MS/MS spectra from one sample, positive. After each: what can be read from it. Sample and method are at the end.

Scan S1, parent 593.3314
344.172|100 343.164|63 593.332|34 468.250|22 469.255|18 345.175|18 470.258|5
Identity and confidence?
Likely formula C33H44N4O6 ([M+H]+, ion C33H45N4O6+). Class: Tetrapyrroles and derivatives. (p = 0.73). Eluted at 247 s.
Fragment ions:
- 593.332: precursor
- 469.255: C26H35N3O5+•
- 344.172: C19H24N2O4+•
- 343.164: C19H23N2O4+
Candidates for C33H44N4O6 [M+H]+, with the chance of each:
- CCC1=C(C)C(Cc2[nH]c(C=C3N=C(CC4NC(=O)C(C)C4CC)C(C)=C3CCC(=O)O)c(CCC(=O)O)c2C)NC1=O (in silico), p=0.16
- something else, p=0.84

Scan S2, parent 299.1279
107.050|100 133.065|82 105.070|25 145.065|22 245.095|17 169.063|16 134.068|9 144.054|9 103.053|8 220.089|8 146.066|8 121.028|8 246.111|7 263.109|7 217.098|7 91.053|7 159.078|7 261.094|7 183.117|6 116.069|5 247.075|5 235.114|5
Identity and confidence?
The ion is C18H19O4+. A better scan would help confirm this. (p = 0.98). Eluted at 267 s.
Fragment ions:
- 247.075: C17H11O2+ (CH8O2 lost)
- 245.095: C18H13O+ (3 H2O lost)
- 183.117: C14H15+
- 145.065: C10H9O+
- 133.065: C9H9O+
- 121.028: C7H5O2+
- 105.070: C8H9+
Candidates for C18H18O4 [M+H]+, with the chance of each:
- Enterolactone, O=C1OCC(Cc2cccc(O)c2)C1Cc1cccc(O)c1, p=0.25
- 3,4-bis[(4-hydroxyphenyl)methyl]oxolan-2-one, O=C1OCC(Cc2ccc(O)cc2)C1Cc1ccc(O)cc1, p=0.06
- something else, p=0.69

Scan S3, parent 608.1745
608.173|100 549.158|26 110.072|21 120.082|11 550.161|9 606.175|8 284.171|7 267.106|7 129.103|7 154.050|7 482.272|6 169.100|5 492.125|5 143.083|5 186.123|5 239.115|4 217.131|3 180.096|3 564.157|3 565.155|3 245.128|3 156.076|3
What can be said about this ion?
By mass alone: 169.100 C13H13+, 154.050 C7H8NO3+. Eluted at 273 s.

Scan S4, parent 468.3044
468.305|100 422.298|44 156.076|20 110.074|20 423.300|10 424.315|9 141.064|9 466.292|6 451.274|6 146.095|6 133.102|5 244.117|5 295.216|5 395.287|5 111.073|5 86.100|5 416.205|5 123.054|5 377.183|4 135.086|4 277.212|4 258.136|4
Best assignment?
Best ion formula, uncertain: C24H42N3O6+. A better scan would help confirm this. Eluted at 245 s.

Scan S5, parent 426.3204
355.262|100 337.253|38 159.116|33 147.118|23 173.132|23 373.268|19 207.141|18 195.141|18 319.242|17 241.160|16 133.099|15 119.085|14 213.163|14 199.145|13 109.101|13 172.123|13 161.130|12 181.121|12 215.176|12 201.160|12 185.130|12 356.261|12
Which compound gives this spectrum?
The ion is C24H44NO5+. A better scan would help confirm this. Eluted at 291 s.

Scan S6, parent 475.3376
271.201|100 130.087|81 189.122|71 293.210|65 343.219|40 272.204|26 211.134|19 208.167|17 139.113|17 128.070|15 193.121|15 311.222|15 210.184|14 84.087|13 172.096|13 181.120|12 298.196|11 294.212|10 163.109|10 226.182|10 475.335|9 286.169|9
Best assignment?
By mass alone: 172.096 C8H14NO3+. Eluted at 232 s.

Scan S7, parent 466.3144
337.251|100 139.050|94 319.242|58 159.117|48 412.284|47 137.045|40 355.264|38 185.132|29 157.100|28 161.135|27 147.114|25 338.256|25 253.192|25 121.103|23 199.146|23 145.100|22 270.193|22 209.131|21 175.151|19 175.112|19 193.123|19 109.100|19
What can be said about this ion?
The ion is C26H44NO6+. Eluted at 261 s.

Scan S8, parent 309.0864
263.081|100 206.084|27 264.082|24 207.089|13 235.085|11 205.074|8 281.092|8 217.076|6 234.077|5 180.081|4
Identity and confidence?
Likely Flazin, O=C(O)c1cc2c([nH]c3ccccc32)c(-c2ccc(CO)o2)n1 (C17H12N2O4, [M+H]+). Class: Harmala alkaloids. (p = 0.81). Eluted at 244 s.
Fragment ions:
- 281.092: C16H13N2O3+ (CO lost)
- 263.081: C16H11N2O2+ (CH2O2 lost)
- 217.076: C15H9N2+ (C2H4O4 lost)
- 206.084: C14H10N2+•
- 180.081: C13H10N+
Candidates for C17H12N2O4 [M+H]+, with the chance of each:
- Flazin, O=C(O)c1cc2c([nH]c3ccccc32)c(-c2ccc(CO)o2)n1, p=0.81
- something else, p=0.19

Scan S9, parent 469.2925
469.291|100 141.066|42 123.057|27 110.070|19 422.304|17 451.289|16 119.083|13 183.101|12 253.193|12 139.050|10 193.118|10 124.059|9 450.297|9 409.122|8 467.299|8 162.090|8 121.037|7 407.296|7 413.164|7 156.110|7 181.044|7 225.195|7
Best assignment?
By mass alone: 141.066 C6H9N2O2+, 139.050 C6H7N2O2+. Eluted at 252 s.

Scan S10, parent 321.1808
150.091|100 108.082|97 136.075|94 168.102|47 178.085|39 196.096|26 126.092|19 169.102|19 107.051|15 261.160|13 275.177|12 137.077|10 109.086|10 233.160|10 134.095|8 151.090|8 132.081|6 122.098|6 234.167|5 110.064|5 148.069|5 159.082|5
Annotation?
Likely formula C17H24N2O4 ([M+H]+, ion C17H25N2O4+). A better scan would help confirm this. (p = 0.76). Eluted at 236 s.
Fragment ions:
- 196.096: C10H14NO3+
- 178.085: C10H12NO2+
- 168.102: C9H14NO2+
- 150.091: C9H12NO+
- 136.075: C8H10NO+
- 132.081: C9H10N+

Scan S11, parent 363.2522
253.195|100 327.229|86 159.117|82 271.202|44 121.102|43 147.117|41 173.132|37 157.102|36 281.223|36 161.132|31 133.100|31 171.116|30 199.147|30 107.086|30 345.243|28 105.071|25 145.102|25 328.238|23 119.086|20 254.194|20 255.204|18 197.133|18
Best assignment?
Likely formula C22H34O4 ([M+H]+, ion C22H35O4+). Eluted at 267 s.

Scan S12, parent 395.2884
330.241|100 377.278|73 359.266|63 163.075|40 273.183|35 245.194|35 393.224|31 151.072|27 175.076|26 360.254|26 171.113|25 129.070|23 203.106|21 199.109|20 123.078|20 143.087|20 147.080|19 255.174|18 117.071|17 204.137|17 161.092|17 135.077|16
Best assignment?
Precursor loses H2O to 377.278. By mass alone: 171.113 C8H15N2O2+, 161.092 C6H13N2O3+, 129.070 C10H9+. Eluted at 283 s.

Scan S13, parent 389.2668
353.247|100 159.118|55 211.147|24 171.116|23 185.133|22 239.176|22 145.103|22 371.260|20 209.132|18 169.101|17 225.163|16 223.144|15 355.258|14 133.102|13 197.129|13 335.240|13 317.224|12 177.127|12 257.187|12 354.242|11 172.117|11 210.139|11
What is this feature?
The ion is C24H37O4+. Eluted at 254 s.

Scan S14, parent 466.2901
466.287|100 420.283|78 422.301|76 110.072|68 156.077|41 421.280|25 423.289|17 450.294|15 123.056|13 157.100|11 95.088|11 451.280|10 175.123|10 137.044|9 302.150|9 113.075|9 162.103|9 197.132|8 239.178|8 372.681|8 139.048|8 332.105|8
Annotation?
Precursor loses CO2 to 422.301. By mass alone: 156.077 C6H10N3O2+. Eluted at 249 s.

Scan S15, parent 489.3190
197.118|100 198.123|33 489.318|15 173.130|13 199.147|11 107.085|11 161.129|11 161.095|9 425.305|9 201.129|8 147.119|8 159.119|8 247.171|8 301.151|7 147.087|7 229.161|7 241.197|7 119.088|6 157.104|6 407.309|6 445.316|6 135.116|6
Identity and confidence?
The ion is C29H45O6+. A better scan would help confirm this. Eluted at 274 s.

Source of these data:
Sample origin: Mus musculus
Mass spectrometer: impact
Method: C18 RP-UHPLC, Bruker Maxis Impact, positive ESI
Health: healthy
Material: caecum tissue
Extract: methanol-water (1:1)
Dataset: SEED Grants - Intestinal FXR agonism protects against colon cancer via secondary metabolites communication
Tags: SEED Grants, Mouse, GNPS, Metabolomics
